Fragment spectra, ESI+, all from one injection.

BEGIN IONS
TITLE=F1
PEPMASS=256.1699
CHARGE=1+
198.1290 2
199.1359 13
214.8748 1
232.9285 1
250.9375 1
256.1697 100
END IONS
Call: Formula candidates: C17H22NO+ (45% of fragment height). The first would be C17H21NO as [M+H]+. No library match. Eluted at 0.6 min. Energy setting: 30.

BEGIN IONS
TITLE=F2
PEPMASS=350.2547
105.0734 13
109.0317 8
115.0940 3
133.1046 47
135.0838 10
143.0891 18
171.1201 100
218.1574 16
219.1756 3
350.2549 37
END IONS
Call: Formula candidates: C18H40NOS2+ (69% of fragment height). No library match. Eluted at 1.5 min. Energy setting: 30.

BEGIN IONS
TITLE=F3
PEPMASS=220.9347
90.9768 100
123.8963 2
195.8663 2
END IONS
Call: Likely inorganic or metal-containing ion. Confidence 0.65. Eluted at 1.8 min. Energy setting: 30.

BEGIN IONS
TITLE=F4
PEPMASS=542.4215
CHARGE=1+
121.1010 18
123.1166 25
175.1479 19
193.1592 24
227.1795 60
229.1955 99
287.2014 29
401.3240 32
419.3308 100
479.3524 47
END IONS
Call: Formula candidates: C34H56NO4+ (69% of fragment height). Under C34H56NO4+: assigned ions: 479.3524 C32H47O3+, 287.2014 C19H27O2+, 229.1955 C17H25+, 227.1795 C17H23+, 193.1592 C13H21O+, 175.1479 C13H19+, 123.1166 C9H15+. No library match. Eluted at 3.4 min. Energy setting: 30.

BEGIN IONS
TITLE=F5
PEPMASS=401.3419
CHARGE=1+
81.0700 6 C6H9+
95.0858 6 C7H11+
107.0855 3 C8H11+
109.1013 4 C8H13+
157.1013 3 C12H13+
159.1174 3 C12H15+
175.1121 5 C12H15O+
365.3202 6 C27H41+ (loss of 2 H2O)
383.3314 11 C27H43O+ (loss of H2O)
401.3421 100 precursor
END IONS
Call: [M+H]+ of C27H44O2; probably 7-Oxocholesterol, CC(C)CCCC(C)C1CCC2C3C(=O)C=C4CC(O)CCC4(C)C3CCC12C or a near isomer. Class: Steroids and steroid derivatives. Confidence 0.76. Eluted at 3.4 min. Energy setting: 30.
Structure candidates for C27H44O2 [M+H]+, most likely first: 7-Oxocholesterol, CC(C)CCCC(C)C1CCC2C3C(=O)C=C4CC(O)CCC4(C)C3CCC12C 0.35 | CC(C)CCCC(C)C1CCC2C3C(=O)C4OC45CCCCC5(C)C3CCC12C 0.06 | CC(C)CCCC(C)C1CCC2C3C(C=O)=C4CC(O)CCC4(C)C3CCC12C 0.04 | CC(C)CCCC(C)C1CCC2C3C(=O)C=C4CCCC(O)C4(C)C3CCC12C 0.04 | CC(C)CCCC(C)C1CCC2C3=C(CCC21C)C1(C)CCC(O)CC1C(=O)C3 (in silico) 0.03 | not listed 0.48

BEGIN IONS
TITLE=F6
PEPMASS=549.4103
107.0855 18 C8H11+
119.0856 21 C9H11+
121.1015 17
133.1013 53 C10H13+
135.1173 21 C10H15+
145.1015 23 C11H13+
157.1012 17 C12H13+
159.1167 16 C12H15+
173.1325 20 C13H17+
549.4088 100 precursor
END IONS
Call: Best ion formula, uncertain: C40H53O+. Confidence 0.66. Eluted at 3.5 min. Energy setting: 30.

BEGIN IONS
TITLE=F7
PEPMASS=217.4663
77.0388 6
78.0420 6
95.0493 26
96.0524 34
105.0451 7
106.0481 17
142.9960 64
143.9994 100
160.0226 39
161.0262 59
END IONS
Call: No confident formula. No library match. Eluted at 3.9 min. Energy setting: 30.

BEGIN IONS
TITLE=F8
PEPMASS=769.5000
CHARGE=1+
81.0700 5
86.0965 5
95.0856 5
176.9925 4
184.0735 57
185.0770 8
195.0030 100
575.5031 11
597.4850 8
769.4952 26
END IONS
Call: By mass alone: 95.0856 C7H11+, 86.0965 C5H12N+. No confident formula. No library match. Eluted at 4.5 min. Energy setting: 30.

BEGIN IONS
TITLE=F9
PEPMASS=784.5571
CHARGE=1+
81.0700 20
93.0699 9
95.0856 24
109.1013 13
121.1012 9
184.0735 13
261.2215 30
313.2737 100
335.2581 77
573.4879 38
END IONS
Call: By mass alone: 109.1013 C8H13+, 95.0856 C7H11+, 93.0699 C7H9+, 81.0700 C6H9+. No confident formula. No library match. Eluted at 4.5 min. Energy setting: 30.

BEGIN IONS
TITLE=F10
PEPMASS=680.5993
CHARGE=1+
81.0700 100 C6H9+
93.0700 55 C7H9+
95.0857 70 C7H11+
105.0701 30 C8H9+
107.0857 48 C8H11+
109.1013 61 C8H13+
119.0857 37 C9H11+
121.1014 57
135.1169 35 C10H15+
149.1328 28 C11H17+
END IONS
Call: Ion C45H78NO3+, likely [M+NH4]+ of C45H74O3; structure open. Confidence 0.74. Eluted at 5.3 min. Energy setting: 30.

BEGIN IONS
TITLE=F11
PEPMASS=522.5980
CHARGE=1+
270.3156 1 C18H40N+
298.3477 1 C20H44N+
522.5977 100 precursor
END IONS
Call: Ion formula C36H76N+; adduct and structure open. Class: Organonitrogen compounds. Confidence 1.00. Eluted at 5.4 min. Energy setting: 30.

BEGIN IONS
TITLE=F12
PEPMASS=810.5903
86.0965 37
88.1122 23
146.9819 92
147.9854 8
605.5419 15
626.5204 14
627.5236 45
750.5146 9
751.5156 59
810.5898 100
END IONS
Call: A weak lead: PC 36:2, C44H84NO8P, [M+Na]+. The selected precursor is its M+2 isotope peak. Confidence 0.58. Eluted at 5.6 min. Energy setting: 30.

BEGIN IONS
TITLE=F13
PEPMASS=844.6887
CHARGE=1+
81.0700 11 C6H9+
83.0858 8 C6H11+
95.0856 13 C7H11+
262.2531 48 C18H32N+
263.2373 9 C18H31O+
280.2637 40 C18H34NO+
298.2744 17 C18H36NO2+
646.6132 18 C42H80NO3+
664.6244 100 C42H82NO4+
682.6353 48 C42H84NO5+
END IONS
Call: A weak lead: HexCer 42:1;O4, C48H93NO10, [M+H]+. Confidence 0.61. Eluted at 6.7 min. Energy setting: 30.

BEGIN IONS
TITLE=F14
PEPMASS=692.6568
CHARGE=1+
81.0701 15 C6H9+
83.0857 9 C6H11+
95.0858 16 C7H11+
262.2531 36 C18H32N+
280.2641 36 C18H34NO+
298.2741 26 C18H36NO2+
316.2849 11 C18H38NO3+
656.6360 15 C44H82NO2+ (loss of 2 H2O)
674.6453 100 C44H84NO3+ (loss of H2O)
692.6546 24 precursor
END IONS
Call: Ion C44H86NO4+, likely [M+H]+ of C44H85NO4; structure open. Confidence 0.97. Eluted at 7.5 min. Energy setting: 30.

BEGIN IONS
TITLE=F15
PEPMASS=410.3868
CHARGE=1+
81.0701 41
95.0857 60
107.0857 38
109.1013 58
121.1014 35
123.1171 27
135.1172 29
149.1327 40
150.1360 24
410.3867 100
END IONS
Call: Ion C30H49+, likely [M+H-H2O]+ of C30H50O; structure open. The selected precursor is its M+1 isotope peak. Confidence 0.78. Eluted at 9.9 min. Energy setting: 30.

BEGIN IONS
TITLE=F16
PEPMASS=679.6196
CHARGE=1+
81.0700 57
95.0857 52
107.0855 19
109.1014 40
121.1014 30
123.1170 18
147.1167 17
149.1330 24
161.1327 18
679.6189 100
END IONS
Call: By mass alone: 161.1327 C12H17+, 149.1330 C11H17+, 147.1167 C11H15+, 123.1170 C9H15+, 109.1014 C8H13+, 107.0855 C8H11+, 95.0857 C7H11+, 81.0700 C6H9+. Formula candidates: C50H79+ (96% of fragment height). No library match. Eluted at 10.3 min. Energy setting: 30.

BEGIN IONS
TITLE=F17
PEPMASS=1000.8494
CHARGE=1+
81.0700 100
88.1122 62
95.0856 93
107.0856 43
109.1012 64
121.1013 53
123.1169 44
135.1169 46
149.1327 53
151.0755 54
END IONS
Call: By mass alone: 151.0755 C9H11O2+, 149.1327 C11H17+, 135.1169 C10H15+, 123.1169 C9H15+, 109.1012 C8H13+, 107.0856 C8H11+, 95.0856 C7H11+, 88.1122 C5H14N+, 81.0700 C6H9+. No confident formula. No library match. Eluted at 11.2 min. Energy setting: 30.

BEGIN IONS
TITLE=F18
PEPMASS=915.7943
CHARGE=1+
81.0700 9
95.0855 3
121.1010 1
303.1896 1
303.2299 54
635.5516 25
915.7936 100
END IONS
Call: By mass alone: 95.0855 C7H11+, 81.0700 C6H9+. No confident formula. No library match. Eluted at 11.3 min. Energy setting: 30.

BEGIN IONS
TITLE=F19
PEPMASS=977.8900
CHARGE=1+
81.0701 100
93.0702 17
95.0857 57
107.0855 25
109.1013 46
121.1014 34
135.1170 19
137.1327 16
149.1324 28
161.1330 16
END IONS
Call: By mass alone: 161.1330 C12H17+, 149.1324 C11H17+, 137.1327 C10H17+, 135.1170 C10H15+, 109.1013 C8H13+, 107.0855 C8H11+, 95.0857 C7H11+, 93.0702 C7H9+, 81.0701 C6H9+. No confident formula. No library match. Eluted at 11.6 min. Energy setting: 30.

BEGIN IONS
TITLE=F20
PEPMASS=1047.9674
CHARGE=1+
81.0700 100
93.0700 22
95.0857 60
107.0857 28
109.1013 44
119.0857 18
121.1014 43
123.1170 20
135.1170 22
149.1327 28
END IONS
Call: By mass alone: 149.1327 C11H17+, 135.1170 C10H15+, 123.1170 C9H15+, 119.0857 C9H11+, 109.1013 C8H13+, 107.0857 C8H11+, 95.0857 C7H11+, 93.0700 C7H9+, 81.0700 C6H9+. No confident formula. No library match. Eluted at 12.0 min. Energy setting: 30.

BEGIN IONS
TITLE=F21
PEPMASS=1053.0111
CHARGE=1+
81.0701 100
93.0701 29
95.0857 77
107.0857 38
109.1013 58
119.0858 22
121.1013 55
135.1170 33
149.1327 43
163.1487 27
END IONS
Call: By mass alone: 163.1487 C12H19+, 149.1327 C11H17+, 135.1170 C10H15+, 119.0858 C9H11+, 109.1013 C8H13+, 107.0857 C8H11+, 95.0857 C7H11+, 93.0701 C7H9+, 81.0701 C6H9+. No confident formula. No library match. Eluted at 12.2 min. Energy setting: 30.

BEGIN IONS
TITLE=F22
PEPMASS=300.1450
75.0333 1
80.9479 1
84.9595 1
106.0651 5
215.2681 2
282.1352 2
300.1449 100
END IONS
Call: Losses from the precursor: H2O to 282.1352. By mass alone: 106.0651 C7H8N+. No confident formula. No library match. Eluted at 13.0 min. Energy setting: 30.

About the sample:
Organism or sample type: Arabidopsis thaliana
MS platform: Thermo Q Exactive HF hybrid Orbitrap
Sample: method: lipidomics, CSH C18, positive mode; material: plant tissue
Title: Arabidopsis Nit1 knockout metabolomics
Repository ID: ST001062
